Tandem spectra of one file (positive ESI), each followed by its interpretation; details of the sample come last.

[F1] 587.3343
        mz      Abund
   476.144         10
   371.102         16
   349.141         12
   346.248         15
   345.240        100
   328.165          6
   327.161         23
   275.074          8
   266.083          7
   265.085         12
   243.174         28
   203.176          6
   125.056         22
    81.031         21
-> Likely formula C35H48O6 ([M+Na]+, ion C35H48NaO6+). Elutes at 101 s.

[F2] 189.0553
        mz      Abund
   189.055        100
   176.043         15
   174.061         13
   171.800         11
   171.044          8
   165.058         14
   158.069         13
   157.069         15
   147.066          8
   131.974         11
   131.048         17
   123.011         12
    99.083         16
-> Mass differences fit H2O to 171.044. The ion is C11H9O3+. Possibly formed in the source. Elutes at 108 s.

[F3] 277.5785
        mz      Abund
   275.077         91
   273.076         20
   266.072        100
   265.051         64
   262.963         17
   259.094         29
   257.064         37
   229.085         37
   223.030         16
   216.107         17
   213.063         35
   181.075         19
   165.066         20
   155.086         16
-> Unassigned. Elutes at 108 s.

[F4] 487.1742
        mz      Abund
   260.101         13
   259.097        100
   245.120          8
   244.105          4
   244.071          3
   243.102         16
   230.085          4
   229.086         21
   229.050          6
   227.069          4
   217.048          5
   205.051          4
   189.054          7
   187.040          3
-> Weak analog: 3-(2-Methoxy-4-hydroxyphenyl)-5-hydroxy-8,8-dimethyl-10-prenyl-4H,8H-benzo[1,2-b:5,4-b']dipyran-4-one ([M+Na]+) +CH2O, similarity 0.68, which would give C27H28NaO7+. Elutes at 113 s.

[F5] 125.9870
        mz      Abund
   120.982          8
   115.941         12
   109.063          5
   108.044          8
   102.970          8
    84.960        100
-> Likely calcium adduct ion: CaC3H4NO2+. Elutes at 115 s.

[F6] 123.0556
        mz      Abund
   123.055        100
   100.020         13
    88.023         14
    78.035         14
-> Best ion formula, uncertain: C6H7N2O+. This scan alone may not settle the call. Elutes at 116 s.

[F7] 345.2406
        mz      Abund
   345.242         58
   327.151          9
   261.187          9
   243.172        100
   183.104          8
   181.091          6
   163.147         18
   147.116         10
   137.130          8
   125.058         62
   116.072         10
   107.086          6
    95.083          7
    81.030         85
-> Main product ions: 243.172 C15H24NaO+, 147.116 C11H15+, 125.058 C5H10NaO2+, 107.086 C8H11+, 81.030 C3H6NaO+. Likely formula C20H34O3 ([M+Na]+, ion C20H34NaO3+). Elutes at 118 s.
Ranked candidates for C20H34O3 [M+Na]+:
  CC(C)CC(=O)OC1CC2(C)OC(C)(C)C1CC1C(C)CCC12: 11%
  CC1=CCC2(C)CCC(O)(C(C)C)C2C(OC(=O)CC(C)C)C1: 5%
  CCC(C)C(=O)OC(C)(C)C12CC3CC(C1)C(C(C)(C)O)(C3)C2: 4%
  none of these: 80%

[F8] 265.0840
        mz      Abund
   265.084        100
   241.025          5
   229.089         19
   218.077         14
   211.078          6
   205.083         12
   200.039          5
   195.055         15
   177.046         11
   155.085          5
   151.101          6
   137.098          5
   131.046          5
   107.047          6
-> The ion is C15H14NaO3+. This ion alone may not settle the call. Elutes at 122 s.

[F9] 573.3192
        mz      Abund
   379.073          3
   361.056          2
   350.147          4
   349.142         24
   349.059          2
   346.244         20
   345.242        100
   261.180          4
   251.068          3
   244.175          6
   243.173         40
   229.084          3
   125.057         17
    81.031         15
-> Best ion formula, uncertain: C34H46NaO6+. Elutes at 122 s.

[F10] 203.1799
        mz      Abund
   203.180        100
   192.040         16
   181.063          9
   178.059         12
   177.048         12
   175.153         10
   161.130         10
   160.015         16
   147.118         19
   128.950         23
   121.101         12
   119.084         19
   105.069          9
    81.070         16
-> Mass differences fit C4H8 to 147.118. Best ion formula, uncertain: C15H23+. Elutes at 124 s.

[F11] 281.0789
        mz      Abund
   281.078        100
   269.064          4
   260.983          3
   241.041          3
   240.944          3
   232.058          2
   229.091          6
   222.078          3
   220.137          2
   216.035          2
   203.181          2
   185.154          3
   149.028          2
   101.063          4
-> Best ion formula, uncertain: C15H14NaO4+. This scan alone may not settle the call. Elutes at 124 s.

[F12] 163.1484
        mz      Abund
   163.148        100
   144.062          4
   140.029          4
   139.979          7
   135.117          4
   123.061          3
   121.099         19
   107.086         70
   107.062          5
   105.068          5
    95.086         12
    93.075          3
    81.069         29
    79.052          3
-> Mass differences fit C4H8 to 107.086, C5H8 to 95.086. The ion is C12H19+. This scan alone may not settle the call. Elutes at 125 s.

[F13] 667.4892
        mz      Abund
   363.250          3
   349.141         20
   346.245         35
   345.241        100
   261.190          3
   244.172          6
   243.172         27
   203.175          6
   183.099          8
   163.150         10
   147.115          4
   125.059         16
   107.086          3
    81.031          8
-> Best ion formula, uncertain: C40H68NaO6+. Elutes at 126 s.

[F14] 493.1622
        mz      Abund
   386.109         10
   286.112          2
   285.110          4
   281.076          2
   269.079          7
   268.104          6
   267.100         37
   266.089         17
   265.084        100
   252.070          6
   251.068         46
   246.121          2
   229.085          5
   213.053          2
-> Likely formula C29H26O6 ([M+Na]+, ion C29H26NaO6+). Class: Coumarins and derivatives. Elutes at 128 s.

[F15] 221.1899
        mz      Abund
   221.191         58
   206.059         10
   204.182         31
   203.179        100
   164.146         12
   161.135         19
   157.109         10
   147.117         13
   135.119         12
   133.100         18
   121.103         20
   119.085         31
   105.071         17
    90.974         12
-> Mass differences fit H2O to 203.179. The ion is C15H25O+. Elutes at 129 s.

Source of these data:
Instrument: maXis 4G
Study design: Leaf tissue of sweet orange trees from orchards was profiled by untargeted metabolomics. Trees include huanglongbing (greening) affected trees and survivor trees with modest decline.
This injection: run type: blank; method: maXis 4G LC-MS
Dataset: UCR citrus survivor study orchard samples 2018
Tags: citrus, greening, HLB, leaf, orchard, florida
